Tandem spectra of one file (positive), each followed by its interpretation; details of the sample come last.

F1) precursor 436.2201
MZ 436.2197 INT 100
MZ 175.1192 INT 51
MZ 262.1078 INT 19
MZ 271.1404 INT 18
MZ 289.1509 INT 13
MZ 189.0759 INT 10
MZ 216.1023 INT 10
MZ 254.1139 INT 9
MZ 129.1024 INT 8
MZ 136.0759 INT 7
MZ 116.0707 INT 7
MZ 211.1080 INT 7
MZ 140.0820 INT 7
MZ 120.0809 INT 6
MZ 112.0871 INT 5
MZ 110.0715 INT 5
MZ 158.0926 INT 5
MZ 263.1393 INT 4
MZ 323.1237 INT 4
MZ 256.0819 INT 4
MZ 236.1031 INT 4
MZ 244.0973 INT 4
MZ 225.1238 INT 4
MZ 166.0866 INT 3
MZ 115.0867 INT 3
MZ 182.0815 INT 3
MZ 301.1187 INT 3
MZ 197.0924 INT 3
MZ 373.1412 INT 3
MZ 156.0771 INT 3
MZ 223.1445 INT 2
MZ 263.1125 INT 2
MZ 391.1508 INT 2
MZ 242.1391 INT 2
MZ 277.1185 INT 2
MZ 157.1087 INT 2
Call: Ion C20H30N5O6+, likely [M+H]+ of C20H29N5O6; structure open. This scan alone may not settle the call. Eluted at 2.2 min.
Peaks:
436.2197: C20H30N5O6+ precursor
323.1237: C15H19N2O6+
301.1187: C16H17N2O4+
289.1509: C11H21N4O5+
277.1185: C14H17N2O4+
271.1404: C11H19N4O4+
263.1393: C14H19N2O3+
262.1078: C14H16NO4+
256.0819: C11H14NO6+
254.1139: C11H16N3O4+
244.0973: C14H14NO3+
242.1391: C12H20NO4+
236.1031: C11H14N3O3+
225.1238: C11H17N2O3+
223.1445: C12H19N2O2+
216.1023: C13H14NO2+
211.1080: C10H15N2O3+
197.0924: C9H13N2O3+
189.0759: C8H13O5+
182.0815: C9H12NO3+
175.1192: C6H15N4O2+
166.0866: C9H12NO2+
158.0926: C6H12N3O2+
157.1087: C6H13N4O+
156.0771: C6H10N3O2+
140.0820: C6H10N3O+
136.0759: C8H10NO+
116.0707: C5H10NO2+
115.0867: C5H11N2O+
112.0871: C5H10N3+
110.0715: C5H8N3+

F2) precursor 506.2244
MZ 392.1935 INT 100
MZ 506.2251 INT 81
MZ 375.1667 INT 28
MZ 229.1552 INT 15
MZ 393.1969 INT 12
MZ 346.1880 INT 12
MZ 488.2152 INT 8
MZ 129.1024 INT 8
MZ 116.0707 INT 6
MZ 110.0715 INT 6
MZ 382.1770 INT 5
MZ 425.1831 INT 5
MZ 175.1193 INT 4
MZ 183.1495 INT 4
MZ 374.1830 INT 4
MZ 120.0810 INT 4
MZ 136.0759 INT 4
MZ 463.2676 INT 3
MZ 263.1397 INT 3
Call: Ion formula probably C23H32N5O8+. This scan alone may not settle the call. Eluted at 2.2 min.
Peaks:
506.2251: C23H32N5O8+ precursor
488.2152: C23H30N5O7+ loss of H2O
425.1831: C22H25N4O5+ loss of CH7NO3
392.1935: C18H26N5O5+
382.1770: C21H24N3O4+
375.1667: C18H23N4O5+
229.1552: C11H21N2O3+
175.1193: C6H15N4O2+
116.0707: C5H10NO2+
110.0715: C5H8N3+

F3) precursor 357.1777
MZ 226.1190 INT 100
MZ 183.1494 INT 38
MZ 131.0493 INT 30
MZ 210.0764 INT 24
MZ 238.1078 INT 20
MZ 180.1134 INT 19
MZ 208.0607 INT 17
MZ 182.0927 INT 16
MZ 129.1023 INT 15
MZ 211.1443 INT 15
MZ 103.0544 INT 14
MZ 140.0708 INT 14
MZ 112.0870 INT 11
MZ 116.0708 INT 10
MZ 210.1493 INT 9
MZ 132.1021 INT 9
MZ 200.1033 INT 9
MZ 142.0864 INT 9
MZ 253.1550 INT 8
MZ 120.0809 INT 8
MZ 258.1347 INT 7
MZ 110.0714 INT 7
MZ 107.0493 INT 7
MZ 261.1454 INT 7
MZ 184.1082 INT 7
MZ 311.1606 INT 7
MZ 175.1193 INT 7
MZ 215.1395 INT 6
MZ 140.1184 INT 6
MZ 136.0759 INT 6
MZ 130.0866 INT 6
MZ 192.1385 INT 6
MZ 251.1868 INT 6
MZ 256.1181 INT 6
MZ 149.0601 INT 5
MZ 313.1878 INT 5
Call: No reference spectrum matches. Ranked ion formulas (unconfirmed): C15H25N4O6+ (100% of fragment height). Low-mass fragments fit 142.0864 C7H12NO2+, 140.1184 C7H14N3+, 140.0708 C7H10NO2+, 136.0759 C8H10NO+, 132.1021 C6H14NO2+, 130.0866 C6H12NO2+, 116.0708 C5H10NO2+, 112.0870 C5H10N3+, 110.0714 C5H8N3+, 107.0493 C7H7O+, 103.0544 C8H7+. Eluted at 2.2 min.

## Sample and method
Source: Bradyrhizobium sp. CF659
MS platform: Q Exactive
Study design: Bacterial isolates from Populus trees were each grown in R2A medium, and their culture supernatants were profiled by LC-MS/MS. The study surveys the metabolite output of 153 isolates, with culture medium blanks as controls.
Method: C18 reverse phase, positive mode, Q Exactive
Medium: R2A
Material: culture supernatant
Strain: Bradyrhizobium sp. CF659
Extract: methanol-water (1:1)
Dataset: Populus trees 153 microbial isolates
